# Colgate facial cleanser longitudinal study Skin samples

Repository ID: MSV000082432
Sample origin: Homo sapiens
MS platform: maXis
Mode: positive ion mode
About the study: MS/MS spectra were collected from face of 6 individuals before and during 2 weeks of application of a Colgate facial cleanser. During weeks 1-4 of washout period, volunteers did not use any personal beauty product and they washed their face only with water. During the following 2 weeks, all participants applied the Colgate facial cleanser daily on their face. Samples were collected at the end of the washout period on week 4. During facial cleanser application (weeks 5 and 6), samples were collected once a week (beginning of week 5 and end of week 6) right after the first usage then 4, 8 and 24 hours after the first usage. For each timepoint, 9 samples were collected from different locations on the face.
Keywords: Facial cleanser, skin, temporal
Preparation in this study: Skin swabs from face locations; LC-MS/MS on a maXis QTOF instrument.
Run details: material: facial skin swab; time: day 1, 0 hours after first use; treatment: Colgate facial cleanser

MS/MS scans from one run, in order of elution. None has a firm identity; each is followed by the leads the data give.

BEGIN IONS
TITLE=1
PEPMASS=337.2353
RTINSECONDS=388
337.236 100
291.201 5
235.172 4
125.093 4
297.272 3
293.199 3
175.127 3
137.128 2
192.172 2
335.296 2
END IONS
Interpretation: Ion formula C20H33O4+; adduct and structure open. A better scan would help confirm this.

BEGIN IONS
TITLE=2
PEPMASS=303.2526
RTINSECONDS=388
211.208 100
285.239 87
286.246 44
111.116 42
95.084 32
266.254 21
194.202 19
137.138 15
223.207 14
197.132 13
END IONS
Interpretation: Ion formula C17H35O4+; adduct and structure open. A better scan would help confirm this.

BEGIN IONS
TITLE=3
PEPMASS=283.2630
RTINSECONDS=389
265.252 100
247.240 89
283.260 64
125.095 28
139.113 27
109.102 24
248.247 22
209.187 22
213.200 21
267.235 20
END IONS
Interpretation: Fragments with one fitting formula: 139.113 C9H15O+, 109.102 C8H13+.

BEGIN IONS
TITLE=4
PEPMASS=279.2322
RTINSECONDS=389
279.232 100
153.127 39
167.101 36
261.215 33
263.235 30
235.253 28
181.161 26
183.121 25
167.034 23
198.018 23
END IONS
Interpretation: Ion formula probably C18H31O2+. Much of the strong signal is not assigned to this ion.

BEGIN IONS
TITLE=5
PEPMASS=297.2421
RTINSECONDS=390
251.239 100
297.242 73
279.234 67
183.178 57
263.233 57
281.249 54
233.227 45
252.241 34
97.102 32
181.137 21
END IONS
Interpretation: Ion formula C18H33O3+; adduct and structure open.

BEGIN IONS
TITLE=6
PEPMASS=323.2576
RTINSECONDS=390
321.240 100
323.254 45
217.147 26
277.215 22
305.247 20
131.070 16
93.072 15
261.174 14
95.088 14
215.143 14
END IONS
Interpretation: Ion formula C20H35O3+; adduct and structure open.

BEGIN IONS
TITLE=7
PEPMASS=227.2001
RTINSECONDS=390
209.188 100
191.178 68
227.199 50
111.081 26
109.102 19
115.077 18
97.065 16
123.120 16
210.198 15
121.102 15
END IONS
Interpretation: Ion formula C14H27O2+; adduct and structure open. A better scan would help confirm this.

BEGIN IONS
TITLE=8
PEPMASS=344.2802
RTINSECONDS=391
106.050 100 C3H8NO3+
344.279 37 precursor
117.055 32 C5H9O3+
163.075 18 C10H11O2+ (C9H27NO2 lost)
326.280 14
88.039 13 C3H6NO2+
240.232 10 C15H30NO+ (C4H8O3 lost)
324.332 8
103.038 8 C4H7O3+
173.111 8
END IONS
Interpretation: Ion formula probably C19H38NO4+. Class: Carboxylic acids and derivatives. Estimated probability 0.75.

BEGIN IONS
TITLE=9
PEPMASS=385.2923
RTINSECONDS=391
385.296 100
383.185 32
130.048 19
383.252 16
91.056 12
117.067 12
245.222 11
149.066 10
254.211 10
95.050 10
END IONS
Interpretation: Ion formula C20H42NaO5+; adduct and structure open. Another ion of the same compound would help confirm this.

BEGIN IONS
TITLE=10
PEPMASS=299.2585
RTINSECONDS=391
281.250 100 C18H33O2+ (H2O lost)
263.240 54
299.260 50 precursor
97.101 30 C7H13+
245.227 28 C18H29+ (3 H2O lost)
125.133 23 C9H17+ (C9H18O3 lost)
233.224 21
282.251 21
280.231 18
109.102 17 C8H13+ (C10H22O3 lost)
END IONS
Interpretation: Ion formula C18H35O3+; adduct and structure open. A better scan would help confirm this. Estimated probability 0.98.

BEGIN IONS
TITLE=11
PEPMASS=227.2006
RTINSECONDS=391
191.181 100 C14H23+ (2 H2O lost)
209.193 64
167.143 18 C11H19O+ (C3H8O lost)
135.122 11
129.125 10
93.072 8
151.148 8 C11H19+ (C3H8O2 lost)
107.089 8
192.183 7
185.159 7
END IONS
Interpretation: Ion C14H27O2+, likely [M+H]+ of C14H26O2; structure open. Class: Lactones. Estimated probability 0.88.
Structure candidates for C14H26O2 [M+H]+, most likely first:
  0.19 gamma-Tetradecalactone, CCCCCCCCCCC1CCC(=O)O1
  0.81 something else

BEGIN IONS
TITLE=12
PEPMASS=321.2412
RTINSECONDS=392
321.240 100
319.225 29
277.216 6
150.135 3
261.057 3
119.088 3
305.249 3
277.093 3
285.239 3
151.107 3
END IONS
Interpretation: Ion formula C18H34NaO3+; adduct and structure open. Another ion of the same compound would help confirm this.

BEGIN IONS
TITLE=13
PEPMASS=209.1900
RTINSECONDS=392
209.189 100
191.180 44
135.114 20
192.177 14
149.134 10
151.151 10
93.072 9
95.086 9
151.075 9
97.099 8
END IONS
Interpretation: Ion C14H25O+, likely [M+H]+ of C14H24O; structure open.

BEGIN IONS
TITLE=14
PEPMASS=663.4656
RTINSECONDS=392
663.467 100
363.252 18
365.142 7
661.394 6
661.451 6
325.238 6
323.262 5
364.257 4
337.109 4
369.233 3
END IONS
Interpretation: Ion formula probably C33H68NaO11+. Another ion of the same compound would help confirm this.

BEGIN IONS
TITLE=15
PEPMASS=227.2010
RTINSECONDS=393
209.190 100 C14H25O+ (H2O lost)
191.179 92 C14H23+ (2 H2O lost)
227.201 37 precursor
135.116 16
210.195 14
153.126 11 C10H17O+ (C4H10O lost)
97.101 10 C7H13+ (C7H14O2 lost)
109.101 10 C8H13+ (C6H14O2 lost)
192.186 9
129.090 9
END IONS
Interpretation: Tentatively delta-Tetradecalactone, CCCCCCCCCC1CCCC(=O)O1 or a related isomer (C14H26O2, [M+H]+). Class: Lactones. Estimated probability 0.51.
Structure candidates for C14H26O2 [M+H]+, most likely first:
  0.36 delta-Tetradecalactone, CCCCCCCCCC1CCCC(=O)O1
  0.07 gamma-Tetradecalactone, CCCCCCCCCCC1CCC(=O)O1
  0.04 8-heptyloxocan-2-one, CCCCCCCC1CCCCCC(=O)O1
  0.53 something else

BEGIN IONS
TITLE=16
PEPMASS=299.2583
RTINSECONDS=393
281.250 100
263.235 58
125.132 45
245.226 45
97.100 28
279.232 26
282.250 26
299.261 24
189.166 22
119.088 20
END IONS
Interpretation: Ion formula C18H35O3+; adduct and structure open.

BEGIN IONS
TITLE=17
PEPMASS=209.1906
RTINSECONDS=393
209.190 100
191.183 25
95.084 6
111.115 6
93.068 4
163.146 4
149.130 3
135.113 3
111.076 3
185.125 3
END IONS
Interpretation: Ion C14H25O+, likely [M+H]+ of C14H24O; structure open.

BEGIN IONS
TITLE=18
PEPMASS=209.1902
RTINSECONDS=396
209.189 100 precursor
191.180 28 C14H23+ (H2O lost)
135.118 11 C10H15+ (C4H10O lost)
95.087 7
192.184 7
107.086 6 C8H11+ (C6H14O lost)
93.071 4 C7H9+ (C7H16O lost)
191.148 3
149.134 3 C11H17+ (C3H8O lost)
125.097 3 C8H13O+ (C6H12 lost)
END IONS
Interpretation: Ion C14H25O+, likely [M+H-H2O]+ of C14H26O2; structure open. A better scan would help confirm this. Estimated probability 0.74.

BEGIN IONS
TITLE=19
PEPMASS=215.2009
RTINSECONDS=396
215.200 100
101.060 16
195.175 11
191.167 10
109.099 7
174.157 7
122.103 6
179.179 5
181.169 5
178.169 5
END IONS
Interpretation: Ion formula C13H27O2+; adduct and structure open. A better scan would help confirm this.

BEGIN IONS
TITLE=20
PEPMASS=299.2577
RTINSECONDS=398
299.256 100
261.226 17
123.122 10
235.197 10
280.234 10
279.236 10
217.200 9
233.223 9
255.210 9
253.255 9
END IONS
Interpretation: Ion formula probably C18H35O3+.

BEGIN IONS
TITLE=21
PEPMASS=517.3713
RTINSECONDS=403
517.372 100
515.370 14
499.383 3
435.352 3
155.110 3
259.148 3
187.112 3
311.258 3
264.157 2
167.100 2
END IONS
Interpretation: Ion formula probably C26H54NaO8+. Another ion of the same compound would help confirm this.

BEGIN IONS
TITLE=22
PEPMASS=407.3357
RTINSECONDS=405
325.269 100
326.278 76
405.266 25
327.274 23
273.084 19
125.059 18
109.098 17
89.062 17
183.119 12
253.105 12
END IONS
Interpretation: Ion formula C22H47O6+; adduct and structure open. A better scan would help confirm this. Much of the strong signal is not assigned to this ion.

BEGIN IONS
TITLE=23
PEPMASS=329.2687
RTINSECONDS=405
237.221 100 C16H29O+ (C3H8O3 lost)
311.256 47
219.211 38 C16H27+ (C3H10O4 lost)
329.269 34 precursor
255.233 31 C16H31O2+ (C3H6O2 lost)
238.225 21
312.260 14
135.118 11 C10H15+ (C9H22O4 lost)
121.101 10 C9H13+
220.216 10
END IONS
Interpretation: Likely the lipid MG 16:1 (C19H36O4, [M+H]+). Estimated probability 0.77.

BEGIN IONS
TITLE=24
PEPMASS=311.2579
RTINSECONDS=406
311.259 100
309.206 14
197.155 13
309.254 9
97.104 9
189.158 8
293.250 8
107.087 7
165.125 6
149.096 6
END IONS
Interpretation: Ion formula probably C19H35O3+.

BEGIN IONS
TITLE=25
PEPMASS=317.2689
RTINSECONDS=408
299.258 100 C18H35O3+ (H2O lost)
225.221 57 C15H29O+ (C3H8O3 lost)
207.209 30
95.086 25 C7H11+
109.101 23 C8H13+
97.102 17 C7H13+
300.258 16
111.116 16 C8H15+
243.233 9 C15H31O2+ (C3H6O2 lost)
123.114 8
END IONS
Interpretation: Likely the lipid MG 15:0 (C18H36O4, [M+H]+). Estimated probability 0.77.

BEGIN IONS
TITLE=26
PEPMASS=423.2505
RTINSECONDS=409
180.990 100 C4H6O6P+
423.251 42 precursor
293.115 27 C12H22O6P+ (C8H18O lost)
367.189 26 C16H32O7P+ (C4H8 lost)
237.054 25 C8H14O6P+ (C12H26O lost)
349.177 15 C16H30O6P+ (C4H10O lost)
198.998 13
162.979 12 C4H4O5P+
311.123 12
368.191 5
END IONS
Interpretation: [M+H]+ of C20H39O7P, probably dibutyl 2-dibutoxyphosphorylbutanedioate, CCCCOC(=O)CC(C(=O)OCCCC)P(=O)(OCCCC)OCCCC. Estimated probability 0.76.
Structure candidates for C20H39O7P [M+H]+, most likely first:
  0.76 dibutyl 2-dibutoxyphosphorylbutanedioate, CCCCOC(=O)CC(C(=O)OCCCC)P(=O)(OCCCC)OCCCC
  0.24 something else

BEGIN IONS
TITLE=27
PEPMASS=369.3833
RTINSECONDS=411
369.383 100 precursor
324.328 52 C21H42NO+ (C2H7N lost)
325.329 15
END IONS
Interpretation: Tentatively Stearamidopropyl dimethylamine, CCCCCCCCCCCCCCCCCC(=O)NCCCN(C)C or a related isomer (C23H48N2O, [M+H]+). A better scan would help confirm this. Estimated probability 0.63.
Structure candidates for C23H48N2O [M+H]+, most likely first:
  0.63 Stearamidopropyl dimethylamine, CCCCCCCCCCCCCCCCCC(=O)NCCCN(C)C
  0.05 N-[3-(dimethylamino)propyl]-16-methylheptadecanamide, CC(C)CCCCCCCCCCCCCCC(=O)NCCCN(C)C
  0.32 something else

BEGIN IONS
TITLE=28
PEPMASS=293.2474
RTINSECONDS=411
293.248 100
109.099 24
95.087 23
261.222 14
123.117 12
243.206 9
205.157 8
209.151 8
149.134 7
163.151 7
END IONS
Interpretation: Ion formula C19H33O2+; adduct and structure open. A better scan would help confirm this.

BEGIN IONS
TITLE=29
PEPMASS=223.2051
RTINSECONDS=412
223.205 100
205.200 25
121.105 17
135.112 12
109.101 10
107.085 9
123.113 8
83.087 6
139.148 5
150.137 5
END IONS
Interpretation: Ion C15H27O+, likely [M+H]+ of C15H26O; structure open.

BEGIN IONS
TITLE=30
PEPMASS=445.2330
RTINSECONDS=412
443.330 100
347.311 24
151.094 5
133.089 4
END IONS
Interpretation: Ion formula probably C20H39NaO7P+. A better scan would help confirm this. Much of the strong signal is not assigned to this ion.
